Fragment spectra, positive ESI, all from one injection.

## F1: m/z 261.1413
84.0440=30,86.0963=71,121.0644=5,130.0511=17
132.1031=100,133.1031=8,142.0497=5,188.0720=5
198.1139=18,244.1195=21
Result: Fragments with one fitting formula: 86.0963 C5H12N+. Possible markers: 86.0963 (leucine or isoleucine immonium). Retention 2.6 min.

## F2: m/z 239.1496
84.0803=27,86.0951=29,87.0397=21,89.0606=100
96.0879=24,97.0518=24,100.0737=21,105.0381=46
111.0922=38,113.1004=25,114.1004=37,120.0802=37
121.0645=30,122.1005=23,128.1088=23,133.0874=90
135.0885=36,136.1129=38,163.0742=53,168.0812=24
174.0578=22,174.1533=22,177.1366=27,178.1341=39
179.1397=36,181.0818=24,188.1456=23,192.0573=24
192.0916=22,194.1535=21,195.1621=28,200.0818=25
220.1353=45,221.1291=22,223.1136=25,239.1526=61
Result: Fragments with one fitting formula: 136.1129 C9H14N+, 111.0922 C6H11N2+, 84.0803 C5H10N+. Possible markers: 84.0803 (lysine or pipecolate immonium). Retention 2.6 min.

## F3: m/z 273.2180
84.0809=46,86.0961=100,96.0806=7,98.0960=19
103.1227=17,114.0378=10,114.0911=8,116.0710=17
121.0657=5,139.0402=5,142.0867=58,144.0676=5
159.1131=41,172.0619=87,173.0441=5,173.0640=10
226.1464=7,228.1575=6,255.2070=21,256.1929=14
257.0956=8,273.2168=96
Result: Likely formula C14H28N2O3 ([M+H]+, ion C14H29N2O3+). (p = 0.70). Retention 2.6 min.
Assigned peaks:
- 273.2168: precursor
- 255.2070: C14H27N2O2+ loss of H2O
- 159.1131: C7H15N2O2+
- 142.0867: C7H12NO2+
- 121.0657: C8H9O+
- 116.0710: C5H10NO2+
- 114.0911: C6H12NO+
- 103.1227: C5H15N2+
- 98.0960: C6H12N+
- 96.0806: C6H10N+
- 86.0961: C5H12N+
- 84.0809: C5H10N+

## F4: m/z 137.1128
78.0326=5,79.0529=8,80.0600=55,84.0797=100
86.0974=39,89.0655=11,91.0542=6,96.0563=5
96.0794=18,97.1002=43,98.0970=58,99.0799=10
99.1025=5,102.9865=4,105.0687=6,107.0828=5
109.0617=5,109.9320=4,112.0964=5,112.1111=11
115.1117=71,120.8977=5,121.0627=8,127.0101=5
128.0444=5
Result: Not annotated. Retention 2.6 min.

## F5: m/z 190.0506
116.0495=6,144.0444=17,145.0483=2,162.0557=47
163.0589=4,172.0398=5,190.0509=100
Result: [M+H]+ of C10H7NO3, probably Kynurenic acid, O=C(O)c1cc(=O)c2ccccc2[nH]1. Class: Quinolines and derivatives. (p = 0.79). Retention 2.6 min.
Candidates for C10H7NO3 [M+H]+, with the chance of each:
- Kynurenic acid, O=C(O)c1cc(=O)c2ccccc2[nH]1 (0.79)
- 8-hydroxy-2-quinolinecarboxylic acid, O=C(O)c1ccc2cccc(O)c2n1 (0.05)
- none of these (0.16)
Assigned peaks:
- 190.0509: precursor
- 172.0398: C10H6NO2+ loss of H2O
- 162.0557: C9H8NO2+ loss of CO
- 144.0444: C9H6NO+ loss of CH2O2
- 116.0495: C8H6N+ loss of C2H2O3

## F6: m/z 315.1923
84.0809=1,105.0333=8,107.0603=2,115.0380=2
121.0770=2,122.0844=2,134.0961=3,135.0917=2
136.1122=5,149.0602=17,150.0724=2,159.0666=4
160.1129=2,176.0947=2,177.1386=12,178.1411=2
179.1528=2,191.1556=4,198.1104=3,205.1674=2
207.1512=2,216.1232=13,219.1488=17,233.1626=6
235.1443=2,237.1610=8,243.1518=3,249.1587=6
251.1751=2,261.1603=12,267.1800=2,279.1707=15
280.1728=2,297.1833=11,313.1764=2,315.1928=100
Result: Tentative composition C15H27N2O5+. This spectrum alone may not be enough to confirm it. (p = 0.52). Retention 2.6 min.
Assigned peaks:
- 315.1928: precursor
- 279.1707: C15H23N2O3+ loss of 2 H2O
- 261.1603: C15H21N2O2+ loss of 3 H2O
- 251.1751: C14H23N2O2+ loss of CH2O2 + H2O
- 237.1610: C13H21N2O2+ loss of C2H6O3
- 235.1443: C13H19N2O2+ loss of C2H8O3
- 219.1488: C13H19N2O+ loss of C2H8O4
- 216.1232: C10H18NO4+ loss of C5H9NO
- 177.1386: C11H17N2+
- 160.1129: C11H14N+
- 149.0602: C9H9O2+
- 136.1122: C9H14N+
- 135.0917: C8H11N2+
- 134.0961: C9H12N+
- 121.0770: C7H9N2+
- 107.0603: C6H7N2+
- 105.0333: C7H5O+
- 84.0809: C5H10N+

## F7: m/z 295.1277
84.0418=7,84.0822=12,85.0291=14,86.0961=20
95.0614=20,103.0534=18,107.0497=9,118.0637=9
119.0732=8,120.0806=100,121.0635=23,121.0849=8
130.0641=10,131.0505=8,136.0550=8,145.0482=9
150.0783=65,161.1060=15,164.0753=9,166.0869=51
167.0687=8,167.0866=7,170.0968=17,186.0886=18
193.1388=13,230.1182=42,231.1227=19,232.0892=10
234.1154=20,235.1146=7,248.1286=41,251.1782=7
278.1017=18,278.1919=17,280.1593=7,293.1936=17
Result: Mass differences fit NH3 to 278.1017. Fragments with one fitting formula: 170.0968 C12H12N+, 166.0869 C9H12NO2+, 120.0806 C8H10N+, 107.0497 C7H7O+, 86.0961 C5H12N+, 85.0291 C4H5O2+. Possible markers: 120.0806 (phenylalanine immonium), 86.0961 (leucine or isoleucine immonium). Retention 2.7 min.

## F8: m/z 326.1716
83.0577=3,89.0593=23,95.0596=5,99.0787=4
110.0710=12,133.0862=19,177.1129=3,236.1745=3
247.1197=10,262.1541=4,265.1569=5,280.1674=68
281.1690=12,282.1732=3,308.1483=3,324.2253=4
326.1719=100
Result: Tentative composition C15H24N3O5+. A better scan would help confirm this. Retention 2.7 min.

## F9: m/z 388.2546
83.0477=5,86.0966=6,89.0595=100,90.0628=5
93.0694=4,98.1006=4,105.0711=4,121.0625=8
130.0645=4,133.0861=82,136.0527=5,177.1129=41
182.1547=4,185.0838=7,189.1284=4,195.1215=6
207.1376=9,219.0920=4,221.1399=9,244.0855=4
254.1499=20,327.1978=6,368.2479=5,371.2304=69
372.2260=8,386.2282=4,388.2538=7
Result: [M+NH4]+ of C16H34O9, probably Octaethylene glycol, OCCOCCOCCOCCOCCOCCOCCOCCO. A better scan would help confirm this. (p = 0.78). Retention 2.7 min.
Candidates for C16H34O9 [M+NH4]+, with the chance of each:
- Octaethylene glycol, OCCOCCOCCOCCOCCOCCOCCOCCO (0.78)
- none of these (0.22)
Assigned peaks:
- 388.2538: precursor
- 207.1376: C13H19O2+
- 189.1284: C13H17O+
- 182.1547: C11H20NO+
- 177.1129: C8H17O4+ (piece *CCOCCOCCOCCO)
- 133.0861: C6H13O3+ (piece *CCOCCOCCO)
- 93.0694: C7H9+
- 89.0595: C4H9O2+ (piece *CCOCCO)

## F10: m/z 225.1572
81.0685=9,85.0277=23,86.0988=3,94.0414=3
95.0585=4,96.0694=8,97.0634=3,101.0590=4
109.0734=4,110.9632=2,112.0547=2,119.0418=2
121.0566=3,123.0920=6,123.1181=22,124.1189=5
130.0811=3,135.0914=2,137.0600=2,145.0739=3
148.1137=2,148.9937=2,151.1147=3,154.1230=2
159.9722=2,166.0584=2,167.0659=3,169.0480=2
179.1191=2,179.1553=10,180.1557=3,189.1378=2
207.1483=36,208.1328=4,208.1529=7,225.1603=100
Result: Unassigned. Retention 2.7 min.

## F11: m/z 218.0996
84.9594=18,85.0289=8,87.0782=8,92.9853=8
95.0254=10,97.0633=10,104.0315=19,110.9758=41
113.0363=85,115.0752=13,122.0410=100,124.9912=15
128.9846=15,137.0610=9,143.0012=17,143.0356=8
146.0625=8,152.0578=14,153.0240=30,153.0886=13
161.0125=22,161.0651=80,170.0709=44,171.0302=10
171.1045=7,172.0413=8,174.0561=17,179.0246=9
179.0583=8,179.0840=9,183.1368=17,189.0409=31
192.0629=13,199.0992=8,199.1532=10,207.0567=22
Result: Not annotated. Retention 2.7 min.

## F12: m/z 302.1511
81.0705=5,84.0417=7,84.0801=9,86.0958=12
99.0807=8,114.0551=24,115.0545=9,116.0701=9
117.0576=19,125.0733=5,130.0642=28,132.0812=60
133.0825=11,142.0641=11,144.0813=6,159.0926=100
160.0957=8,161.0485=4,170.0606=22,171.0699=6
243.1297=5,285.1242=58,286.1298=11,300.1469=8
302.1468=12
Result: [M+H]+ of C16H19N3O3; probably trp-pro, NC(Cc1c[nH]c2ccccc12)C(=O)N1CCCC1C(=O)O or a near isomer. Class: Carboxylic acids and derivatives. (p = 0.86). Retention 2.8 min.
Candidates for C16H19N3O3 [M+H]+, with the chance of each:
- trp-pro, NC(Cc1c[nH]c2ccccc12)C(=O)N1CCCC1C(=O)O (0.86)
- none of these (0.14)
Assigned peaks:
- 302.1468: precursor
- 285.1242: C16H17N2O3+ loss of NH3
- 170.0606: C11H8NO+
- 159.0926: C10H11N2+
- 144.0813: C10H10N+
- 132.0812: C9H10N+
- 117.0576: C8H7N+•
- 116.0701: C5H10NO2+
- 115.0545: C9H7+
- 114.0551: C5H8NO2+
- 99.0807: C6H11O+
- 86.0958: C5H12N+
- 84.0801: C5H10N+
- 81.0705: C6H9+

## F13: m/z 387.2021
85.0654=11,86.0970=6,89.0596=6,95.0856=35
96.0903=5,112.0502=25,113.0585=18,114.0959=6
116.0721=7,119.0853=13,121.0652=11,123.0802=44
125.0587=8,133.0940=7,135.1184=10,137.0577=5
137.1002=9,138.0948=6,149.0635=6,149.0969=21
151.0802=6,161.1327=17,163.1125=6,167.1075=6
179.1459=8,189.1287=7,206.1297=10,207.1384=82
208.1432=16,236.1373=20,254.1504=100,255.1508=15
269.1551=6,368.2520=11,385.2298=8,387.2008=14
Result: Ion formula C19H31O8+; adduct and structure open. (p = 0.97). Retention 2.8 min.
Candidates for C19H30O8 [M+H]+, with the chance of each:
- Macarangioside D, CC(C=CC1C(CO)=CC(=O)CC1(C)C)OC1OC(CO)C(O)C(O)C1O (0.14)
- CC1=CC(=O)CC(C)(C)C1C=CC(CO)OC1OC(CO)C(O)C(O)C1O (0.12)
- CC1=C(C=CC(C)OC2OC(CO)C(O)C(O)C2O)C(C)(C)CC(O)C1=O (0.04)
- Apocynoside I, CC(O)C=CC1C(COC2OC(CO)C(O)C(O)C2O)=CC(=O)CC1(C)C (0.04)
- none of these (0.66)
Assigned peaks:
- 387.2008: precursor
- 269.1551: C18H21O2+
- 207.1384: C13H19O2+
- 206.1297: C13H18O2+•
- 167.1075: C10H15O2+
- 163.1125: C11H15O+
- 161.1327: C12H17+
- 149.0969: C10H13O+
- 123.0802: C8H11O+
- 121.0652: C8H9O+
- 119.0853: C9H11+
- 95.0856: C7H11+
- 89.0596: C4H9O2+
- 85.0654: C5H9O+

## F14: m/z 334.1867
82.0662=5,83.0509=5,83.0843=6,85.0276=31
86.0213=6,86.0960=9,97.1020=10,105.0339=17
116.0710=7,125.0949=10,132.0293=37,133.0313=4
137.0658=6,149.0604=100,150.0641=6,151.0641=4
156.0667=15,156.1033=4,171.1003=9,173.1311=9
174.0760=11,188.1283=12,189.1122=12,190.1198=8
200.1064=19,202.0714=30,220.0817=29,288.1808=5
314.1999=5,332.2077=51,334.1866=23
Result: Tentative composition C15H28NO7+. (p = 0.55). Retention 2.8 min.
Assigned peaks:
- 334.1866: precursor
- 288.1808: C14H26NO5+ loss of CH2O2
- 220.0817: C8H14NO6+
- 202.0714: C8H12NO5+
- 200.1064: C13H14NO+
- 189.1122: C9H17O4+
- 188.1283: C9H18NO3+
- 174.0760: C7H12NO4+
- 156.0667: C7H10NO3+
- 149.0604: C9H9O2+
- 132.0293: C4H6NO4+
- 116.0710: C5H10NO2+
- 105.0339: C7H5O+
- 97.1020: C7H13+
- 86.0960: C5H12N+
- 85.0276: C4H5O2+
- 82.0662: C5H8N+

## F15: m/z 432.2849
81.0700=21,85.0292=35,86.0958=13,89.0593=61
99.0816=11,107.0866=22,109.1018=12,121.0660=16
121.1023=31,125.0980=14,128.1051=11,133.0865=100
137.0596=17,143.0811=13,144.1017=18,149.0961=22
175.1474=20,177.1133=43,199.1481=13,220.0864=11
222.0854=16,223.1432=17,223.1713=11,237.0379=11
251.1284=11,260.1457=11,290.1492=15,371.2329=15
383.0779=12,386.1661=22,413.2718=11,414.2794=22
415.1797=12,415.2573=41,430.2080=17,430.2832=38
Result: Tentative composition C22H39N3NaO4+. (p = 0.53). Retention 2.8 min.
Assigned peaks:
- 415.2573: C22H36N2NaO4+ loss of NH3
- 290.1492: C15H23NaO4+•
- 251.1284: C14H19O4+
- 222.0854: C8H13N3NaO3+
- 199.1481: C15H19+
- 175.1474: C13H19+
- 149.0961: C10H13O+
- 144.1017: C7H14NO2+
- 143.0811: C6H11N2O2+
- 137.0596: C8H9O2+
- 121.1023: C9H13+
- 109.1018: C8H13+
- 107.0866: C8H11+
- 86.0958: C5H12N+
- 85.0292: C4H5O2+
- 81.0700: C6H9+

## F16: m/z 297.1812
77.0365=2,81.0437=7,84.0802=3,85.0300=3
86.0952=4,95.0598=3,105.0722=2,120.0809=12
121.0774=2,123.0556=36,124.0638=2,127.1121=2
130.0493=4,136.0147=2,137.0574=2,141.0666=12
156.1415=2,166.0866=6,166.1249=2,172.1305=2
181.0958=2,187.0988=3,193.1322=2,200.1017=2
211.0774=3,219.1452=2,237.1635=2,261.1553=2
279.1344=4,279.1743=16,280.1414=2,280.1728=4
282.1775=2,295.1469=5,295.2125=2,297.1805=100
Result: Tentative composition C15H25N2O4+. A better scan would help confirm this. (p = 0.76). Retention 2.8 min.
Assigned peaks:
- 297.1805: precursor
- 166.0866: C9H12NO2+
- 141.0666: C6H9N2O2+
- 130.0493: C5H8NO3+
- 127.1121: C8H15O+
- 123.0556: C6H7N2O+
- 120.0809: C8H10N+
- 95.0598: C5H7N2+
- 84.0802: C5H10N+

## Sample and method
Organism or sample type: Homo sapiens
Instrument: maXis
Study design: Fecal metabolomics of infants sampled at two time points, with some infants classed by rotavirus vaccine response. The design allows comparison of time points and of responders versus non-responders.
Clinical group: rotavirus vaccine responder
Recent antibiotic use: <6 months
Extract: ethanol extraction
Material: stool
Project: CMI - UVA Fecal Metabolomics 10.11.2018
